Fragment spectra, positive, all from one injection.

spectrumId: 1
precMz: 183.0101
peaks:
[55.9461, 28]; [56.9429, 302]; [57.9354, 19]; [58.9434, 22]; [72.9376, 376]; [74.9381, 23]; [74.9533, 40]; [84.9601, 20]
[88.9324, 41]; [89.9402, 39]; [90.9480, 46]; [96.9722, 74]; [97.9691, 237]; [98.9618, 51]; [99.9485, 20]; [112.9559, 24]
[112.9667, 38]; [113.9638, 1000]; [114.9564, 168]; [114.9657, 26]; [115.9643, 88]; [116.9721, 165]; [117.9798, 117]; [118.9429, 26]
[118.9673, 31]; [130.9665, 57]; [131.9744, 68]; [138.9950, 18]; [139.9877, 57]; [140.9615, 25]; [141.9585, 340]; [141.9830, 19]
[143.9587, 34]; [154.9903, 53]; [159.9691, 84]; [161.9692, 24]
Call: Reads as inorganic or metal-containing ion. RT = 356 s

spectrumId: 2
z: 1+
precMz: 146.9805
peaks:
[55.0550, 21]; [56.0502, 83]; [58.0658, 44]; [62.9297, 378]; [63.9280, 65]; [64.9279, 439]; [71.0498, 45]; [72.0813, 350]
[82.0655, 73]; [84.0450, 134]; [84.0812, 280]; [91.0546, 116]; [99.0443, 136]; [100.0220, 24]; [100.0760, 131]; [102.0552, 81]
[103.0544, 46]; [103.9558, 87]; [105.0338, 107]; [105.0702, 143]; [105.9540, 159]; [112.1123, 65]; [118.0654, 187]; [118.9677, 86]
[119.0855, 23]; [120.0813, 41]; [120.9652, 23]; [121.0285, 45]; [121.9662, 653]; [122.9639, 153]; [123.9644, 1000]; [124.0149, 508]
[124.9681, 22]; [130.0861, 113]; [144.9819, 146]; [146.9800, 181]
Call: Reads as inorganic or metal-containing ion. RT = 353 s

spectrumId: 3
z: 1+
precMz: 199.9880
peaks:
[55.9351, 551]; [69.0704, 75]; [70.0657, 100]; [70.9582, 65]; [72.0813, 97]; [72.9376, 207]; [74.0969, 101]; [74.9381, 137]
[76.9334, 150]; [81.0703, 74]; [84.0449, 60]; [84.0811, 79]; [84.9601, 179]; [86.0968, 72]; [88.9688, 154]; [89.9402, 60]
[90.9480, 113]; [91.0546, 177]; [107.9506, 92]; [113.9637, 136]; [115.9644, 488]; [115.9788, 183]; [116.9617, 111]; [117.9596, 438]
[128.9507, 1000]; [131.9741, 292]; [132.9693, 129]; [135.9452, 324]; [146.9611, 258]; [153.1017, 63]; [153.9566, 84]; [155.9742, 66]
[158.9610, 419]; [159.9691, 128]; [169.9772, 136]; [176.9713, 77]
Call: Reads as inorganic or metal-containing ion. RT = 355 s

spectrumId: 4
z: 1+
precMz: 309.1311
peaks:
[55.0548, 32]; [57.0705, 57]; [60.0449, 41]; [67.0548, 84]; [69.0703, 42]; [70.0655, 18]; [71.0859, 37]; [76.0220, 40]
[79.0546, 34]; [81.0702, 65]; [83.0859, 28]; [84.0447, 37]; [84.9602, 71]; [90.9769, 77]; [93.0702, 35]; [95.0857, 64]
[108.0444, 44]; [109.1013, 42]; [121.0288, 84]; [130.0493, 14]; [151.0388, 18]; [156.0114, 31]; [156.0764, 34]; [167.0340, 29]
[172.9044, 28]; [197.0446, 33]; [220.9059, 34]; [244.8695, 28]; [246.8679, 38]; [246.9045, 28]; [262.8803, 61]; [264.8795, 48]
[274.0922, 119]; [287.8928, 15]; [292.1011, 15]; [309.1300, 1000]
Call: By mass alone: 109.1013 C8H13+, 108.0444 C6H6NO+, 95.0857 C7H11+, 93.0702 C7H9+, 84.0447 C4H6NO+, 83.0859 C6H11+, 81.0702 C6H9+, 79.0546 C6H7+, 71.0859 C5H11+, 70.0655 C4H8N+, 69.0703 C5H9+, 67.0548 C5H7+, 60.0449 C2H6NO+, 57.0705 C4H9+, 55.0548 C4H7+. No formula scored well. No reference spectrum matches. RT = 355 s

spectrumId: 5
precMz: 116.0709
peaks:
[55.0549, 44] [C4H7+ (CH3NO2 lost)]; [56.0502, 14]; [58.0658, 27]; [59.0498, 15]; [59.0735, 22]; [68.0501, 19]; [69.0705, 14]; [70.0657, 1000] [C4H8N+ (CH2O2 lost)]
[71.0689, 47]; [72.0450, 23]; [72.0813, 322] [C4H10N+ (CO2 lost)]; [72.9376, 26]; [74.9381, 97]; [76.9333, 24]; [79.0547, 15]; [81.9962, 22]
[82.9946, 25]; [83.9941, 18]; [86.0717, 104]; [87.0445, 14]; [91.0012, 50]; [91.9999, 25]; [92.9483, 21]; [92.9994, 25]
[98.0242, 12]; [113.9643, 22]; [114.0391, 11]; [114.0663, 938]; [114.0915, 93]; [116.0707, 188] [C5H10NO2+ (precursor)]
Call: Best ion formula, uncertain: C5H10NO2+. This spectrum alone may not be enough to confirm it. RT = 356 s.
Possible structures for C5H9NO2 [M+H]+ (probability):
  Proline, O=C(O)C1CCCN1: 0.49
  2-imino-3-methylbutanoic acid, CC(C)C(=N)C(=O)O: 0.03
  something else: 0.48

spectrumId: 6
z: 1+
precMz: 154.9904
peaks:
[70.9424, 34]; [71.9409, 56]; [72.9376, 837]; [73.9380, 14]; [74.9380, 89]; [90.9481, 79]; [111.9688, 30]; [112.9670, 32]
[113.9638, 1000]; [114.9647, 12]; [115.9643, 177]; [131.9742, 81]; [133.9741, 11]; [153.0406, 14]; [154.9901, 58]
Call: Reads as inorganic or metal-containing ion. RT = 356 s

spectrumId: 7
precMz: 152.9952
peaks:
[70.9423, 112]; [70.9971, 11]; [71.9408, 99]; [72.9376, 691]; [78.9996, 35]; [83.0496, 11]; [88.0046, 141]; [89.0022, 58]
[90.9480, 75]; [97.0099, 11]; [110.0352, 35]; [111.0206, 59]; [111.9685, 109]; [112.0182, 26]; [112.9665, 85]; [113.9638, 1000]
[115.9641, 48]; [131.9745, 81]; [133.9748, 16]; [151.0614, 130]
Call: Reads as inorganic or metal-containing ion. RT = 353 s

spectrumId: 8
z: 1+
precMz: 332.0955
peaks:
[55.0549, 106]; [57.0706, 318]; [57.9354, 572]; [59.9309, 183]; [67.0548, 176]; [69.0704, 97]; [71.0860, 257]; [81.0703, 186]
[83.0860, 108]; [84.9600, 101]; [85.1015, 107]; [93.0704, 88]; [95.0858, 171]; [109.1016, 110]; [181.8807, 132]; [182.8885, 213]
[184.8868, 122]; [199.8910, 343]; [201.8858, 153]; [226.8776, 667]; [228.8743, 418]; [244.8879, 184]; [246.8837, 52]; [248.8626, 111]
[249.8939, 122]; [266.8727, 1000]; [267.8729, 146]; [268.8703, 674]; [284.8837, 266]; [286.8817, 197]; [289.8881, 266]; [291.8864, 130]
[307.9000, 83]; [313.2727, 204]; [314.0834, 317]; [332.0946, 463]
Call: Best ion formula, uncertain: C11H19NNaO9+. This scan alone may not settle the call. Much of the strong signal is not assigned to this ion. RT = 355 s

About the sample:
MS platform: Q Exactive Plus
Method: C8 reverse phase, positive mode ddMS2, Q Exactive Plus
Run type: blank
Study: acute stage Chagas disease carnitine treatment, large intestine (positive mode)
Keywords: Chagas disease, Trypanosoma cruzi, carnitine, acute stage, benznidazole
